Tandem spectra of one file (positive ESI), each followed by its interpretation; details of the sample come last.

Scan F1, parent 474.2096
strong (>30%): 207.0926 249.1108 300.1479 328.1566 [C18H19N5Na+ (loss of C6H10O4)]
medium (5-30%): 109.1039 [C8H13+] 127.1136 [C8H15O+] 141.0536 [C5H10NaO3+] 167.1058 179.0821 180.1008 202.9657 208.0969 220.9740 229.0735 271.1348 272.1412 285.1335 301.1512 302.1597 329.0677 [C16H10N4NaO3+ (loss of C8H19NO)] 329.1581 346.1524 347.1546 374.1577 [C22H20N3O3+ (loss of C2H9N2NaO)] 380.3332 431.1898 456.2025 [C24H27N5NaO3+ (loss of H2O)] 474.2124 [C24H29N5NaO4+ precursor]
Interpretation: [M+Na]+ of C24H29N5O4; best candidate, uncertain: Valeryl-4-hydroxyvalsartan, CC(O)CCC(=O)N(Cc1ccc(-c2ccccc2-c2nn[nH]n2)cc1)C(C(=O)O)C(C)C. Class: Carboxylic acids and derivatives. A better scan would help confirm this. (p = 0.66). Elutes at 4.4 min.
Ranked candidates for C24H29N5O4 [M+Na]+: 0.66 Valeryl-4-hydroxyvalsartan, CC(O)CCC(=O)N(Cc1ccc(-c2ccccc2-c2nn[nH]n2)cc1)C(C(=O)O)C(C)C; 0.34 something else

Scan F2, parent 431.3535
strong (>30%): 151.0768 [C9H11O2+]
medium (5-30%): 95.0865 [C7H11+] 152.0796 191.1108 [C12H15O2+] 217.1247 [C14H17O2+] 221.1168
Interpretation: Ion C28H47O3+, likely [M+H]+ of C28H46O3; structure open. Class: Prenol lipids. (p = 0.82). Elutes at 7.5 min.
Ranked candidates for C28H46O3 [M+H]+: 0.08 Cc1c(O)cc2c(c1C)OC(C)(C(=O)CCC(C)CCCC(C)CCCC(C)C)CC2 (in silico); 0.04 Cc1c(O)cc2c(c1C)OC(C)(CCCC(C)CCCC(C)CCCC(C)C)CC2=O; 0.88 something else

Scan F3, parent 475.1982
strong (>30%): 220.9751 249.1112 [C12H18NaO4+] 287.1412
medium (5-30%): 69.0730 109.1016 127.1127 [C8H15O+] 167.1059 [C8H16NaO2+] 202.9644 221.1165 [C11H18NaO3+] 250.1163 251.1237 329.0698 [C12H18NaO7S+ (loss of C8H18O2)] 331.0849 [C12H20NaO7S+ (loss of C8H16O2)] 347.0762 347.1633 348.1606 412.2269 472.2425 473.2473
weak (<5%): 126.0957 169.1208 [C8H18NaO2+] 180.1070 265.0984 269.1307 288.1453
Interpretation: Ion formula probably C20H36NaO9S+. (p = 0.76). Elutes at 4.3 min.

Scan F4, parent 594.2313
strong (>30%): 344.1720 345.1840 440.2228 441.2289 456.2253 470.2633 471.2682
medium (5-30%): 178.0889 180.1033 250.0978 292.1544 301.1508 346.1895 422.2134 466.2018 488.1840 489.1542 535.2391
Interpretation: Formula candidates: C28H40N3O7S2+, score 0.23; C25H41NO13P+, score 0.12; C30H37NNaO10+, score 0.09. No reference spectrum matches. Elutes at 5.0 min.

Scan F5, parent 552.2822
strong (>30%): 207.0943 [C14H11N2+] 235.0993 291.1516
medium (5-30%): 99.0455 [C5H7O2+] 168.1111 180.0851 190.0650 192.0853 194.0969 [C14H12N+] 208.0924 225.1098 [C7H17N2O6+] 236.1029 237.1171 292.1566 306.1720 333.1288 [C20H17N2O3+] 352.1817 353.1770 362.2193 418.2232 431.2429 [C25H35O6+ (loss of C4H3N5)]
Interpretation: Ion formula probably C29H38N5O6+. (p = 0.59). Elutes at 5.5 min.

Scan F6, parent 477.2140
strong (>30%): 202.9632 [C4H4NaO6S+] 220.9751 249.1117 251.1272 [C12H20NaO4+]
medium (5-30%): 109.1033 [C8H13+] 127.1143 [C8H15O+] 167.1052 [C8H16NaO2+] 169.1225 221.1182 221.9732 233.1161 250.1157 265.1067 329.0694 331.0844 [C12H20NaO7S+ (loss of C8H18O2)] 347.0809 [C12H20NaO8S+ (loss of C8H18O)] 441.1883
weak (<5%): 203.9693 349.1771
Interpretation: Ion C20H38NaO9S+, likely [M+Na]+ of C20H38O9S; structure open. Class: Fatty Acyls. A better scan would help confirm this. (p = 0.80). Elutes at 4.3 min.

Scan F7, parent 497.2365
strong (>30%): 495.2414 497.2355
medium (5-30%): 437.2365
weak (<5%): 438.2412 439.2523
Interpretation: Ion formula C20H42KO11+; adduct and structure open. Another ion of the same compound would help confirm this. Much of the strong signal is not assigned to this ion. Elutes at 3.1 min.

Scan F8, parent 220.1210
strong (>30%): 148.0631 [C6H6N5+ (loss of C4H8O)]
medium (5-30%): 119.0361 [C5H3N4+ (loss of C5H11NO)] 136.0626 [C5H6N5+ (loss of C5H8O)] 149.0660 220.1207 [C10H14N5O+ precursor]
weak (<5%): 84.0832 121.0530 135.0700 137.0488 146.0488 160.0634 [C7H6N5+ (loss of C3H8O)] 162.0785 185.0848 186.0884 202.1076
Interpretation: [M+H]+ of C10H13N5O; best candidate, uncertain: Zeatin, CC(=CCNc1nc[nH]c2ncnc1-2)CO. Class: Imidazopyrimidines. (p = 0.58). Elutes at 0.3 min.
Ranked candidates for C10H13N5O [M+H]+: 0.58 Zeatin, CC(=CCNc1nc[nH]c2ncnc1-2)CO; 0.09 3-ethyl-1-(7H-purin-6-yl)azetidin-3-ol, CCC1(O)CN(c2ncnc3nc[nH]c23)C1; 0.33 something else

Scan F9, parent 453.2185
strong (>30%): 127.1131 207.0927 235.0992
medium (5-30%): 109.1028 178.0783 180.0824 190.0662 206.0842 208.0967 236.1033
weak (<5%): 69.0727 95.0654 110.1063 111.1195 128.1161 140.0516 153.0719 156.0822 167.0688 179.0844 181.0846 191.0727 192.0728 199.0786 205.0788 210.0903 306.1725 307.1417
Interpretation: Ion formula probably C20H37O9S+. Another ion of the same compound would help confirm this. Much of the strong signal is not assigned to this ion. Elutes at 4.4 min.

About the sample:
Source: Homo sapiens
Mass spectrometer: impact
Run details: treatment: surgery (ileocolonic resection or colectomy); clinical group: ulcerative colitis; material: feces
Dataset: SEED Grants - IBD Fecal
